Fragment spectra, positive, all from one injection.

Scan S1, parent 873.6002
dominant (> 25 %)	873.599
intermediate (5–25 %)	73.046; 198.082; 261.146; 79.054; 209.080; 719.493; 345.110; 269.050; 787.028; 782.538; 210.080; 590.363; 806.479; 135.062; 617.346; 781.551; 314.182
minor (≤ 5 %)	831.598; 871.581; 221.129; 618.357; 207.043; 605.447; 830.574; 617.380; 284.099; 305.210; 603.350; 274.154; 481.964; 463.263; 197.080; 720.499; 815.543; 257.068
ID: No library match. Formula: undetermined. Precursor loses C3H9NO2 to 782.538. Fragments with one fitting formula: 79.054 C6H7+. Eluted at 778 s.

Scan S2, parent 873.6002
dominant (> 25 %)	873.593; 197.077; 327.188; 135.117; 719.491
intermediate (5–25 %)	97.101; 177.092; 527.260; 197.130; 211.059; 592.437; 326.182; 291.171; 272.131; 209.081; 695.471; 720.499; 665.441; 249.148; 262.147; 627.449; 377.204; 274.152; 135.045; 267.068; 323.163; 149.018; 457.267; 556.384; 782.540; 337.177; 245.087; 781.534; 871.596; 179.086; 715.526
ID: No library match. Formula: undetermined. Fragments with one fitting formula: 135.117 C10H15+, 97.101 C7H13+. Eluted at 778 s.

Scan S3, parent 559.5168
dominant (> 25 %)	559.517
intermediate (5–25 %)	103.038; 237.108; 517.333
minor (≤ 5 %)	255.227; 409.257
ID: Best ion formula, uncertain: C34H68N2NaO2+. This ion alone may not settle the call. Eluted at 780 s.

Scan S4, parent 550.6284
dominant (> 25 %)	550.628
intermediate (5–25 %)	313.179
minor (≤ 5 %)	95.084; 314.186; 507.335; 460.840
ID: Best ion formula, uncertain: C38H80N+. Eluted at 780 s.

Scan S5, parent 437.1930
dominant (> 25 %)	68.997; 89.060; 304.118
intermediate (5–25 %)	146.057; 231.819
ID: Best ion formula, uncertain: C24H30NaO6+. This scan alone may not settle the call. (p = 0.72). Eluted at 781 s.
Peak formulas, by exact mass: 68.997 = C3HO2+

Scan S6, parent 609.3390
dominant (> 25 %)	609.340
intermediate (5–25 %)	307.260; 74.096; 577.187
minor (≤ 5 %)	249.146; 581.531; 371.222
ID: Best ion formula, uncertain: C34H50NaO8+. This scan alone may not settle the call. Eluted at 781 s.

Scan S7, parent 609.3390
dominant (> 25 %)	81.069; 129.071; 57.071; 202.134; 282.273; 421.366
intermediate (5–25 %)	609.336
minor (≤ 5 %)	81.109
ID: Best ion formula, uncertain: C34H50NaO8+. This scan alone may not settle the call. Eluted at 781 s.

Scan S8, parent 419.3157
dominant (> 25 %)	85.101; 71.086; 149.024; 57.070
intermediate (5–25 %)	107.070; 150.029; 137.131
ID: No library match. Formula: undetermined. Fragments with one fitting formula: 107.070 C4H11O3+, 85.101 C6H13+, 71.086 C5H11+, 57.070 C4H9+. Eluted at 782 s.

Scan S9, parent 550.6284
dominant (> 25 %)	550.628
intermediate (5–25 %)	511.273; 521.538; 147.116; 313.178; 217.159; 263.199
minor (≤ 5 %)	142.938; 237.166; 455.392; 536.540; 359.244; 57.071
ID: Best ion formula, uncertain: C38H80N+. Eluted at 783 s.

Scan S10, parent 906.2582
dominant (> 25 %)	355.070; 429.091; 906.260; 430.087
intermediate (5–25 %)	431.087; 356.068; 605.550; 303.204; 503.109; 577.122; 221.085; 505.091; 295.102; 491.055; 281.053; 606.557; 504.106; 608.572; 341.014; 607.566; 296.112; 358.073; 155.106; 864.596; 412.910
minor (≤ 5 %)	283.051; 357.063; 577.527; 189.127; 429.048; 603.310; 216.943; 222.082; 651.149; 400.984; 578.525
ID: Likely siloxane background ion. This scan alone may not settle the call. (p = 0.93). Eluted at 784 s.

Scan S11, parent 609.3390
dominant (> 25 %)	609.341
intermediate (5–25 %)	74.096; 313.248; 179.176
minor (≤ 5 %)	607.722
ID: Best ion formula, uncertain: C34H50NaO8+. This scan alone may not settle the call. Eluted at 787 s.

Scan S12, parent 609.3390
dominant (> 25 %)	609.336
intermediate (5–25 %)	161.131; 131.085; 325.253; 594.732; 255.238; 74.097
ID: Best ion formula, uncertain: C34H50NaO8+. This scan alone may not settle the call. (p = 0.67). Eluted at 787 s.
Peak formulas, by exact mass: 609.336 = precursor | 325.253 = C23H33O+ | 131.085 = C10H11+

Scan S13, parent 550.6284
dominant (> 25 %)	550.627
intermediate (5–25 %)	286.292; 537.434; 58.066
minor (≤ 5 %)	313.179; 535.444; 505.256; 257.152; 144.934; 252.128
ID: Best ion formula, uncertain: C38H80N+. Eluted at 790 s.

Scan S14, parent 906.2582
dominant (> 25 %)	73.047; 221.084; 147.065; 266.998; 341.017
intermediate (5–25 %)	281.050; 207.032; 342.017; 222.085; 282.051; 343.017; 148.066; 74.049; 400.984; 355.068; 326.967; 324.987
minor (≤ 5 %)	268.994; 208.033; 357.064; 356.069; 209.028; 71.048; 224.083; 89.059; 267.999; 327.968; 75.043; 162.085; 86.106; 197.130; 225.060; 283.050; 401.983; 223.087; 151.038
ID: Likely siloxane background ion. (p = 0.95). Eluted at 791 s.

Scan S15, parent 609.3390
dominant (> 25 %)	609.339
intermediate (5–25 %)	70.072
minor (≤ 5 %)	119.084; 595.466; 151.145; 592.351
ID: Best ion formula, uncertain: C34H50NaO8+. This scan alone may not settle the call. Eluted at 791 s.

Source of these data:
Organism or sample type: Tunicata
Mass spectrometer: 6545 Q-TOF LC/MS
Preparation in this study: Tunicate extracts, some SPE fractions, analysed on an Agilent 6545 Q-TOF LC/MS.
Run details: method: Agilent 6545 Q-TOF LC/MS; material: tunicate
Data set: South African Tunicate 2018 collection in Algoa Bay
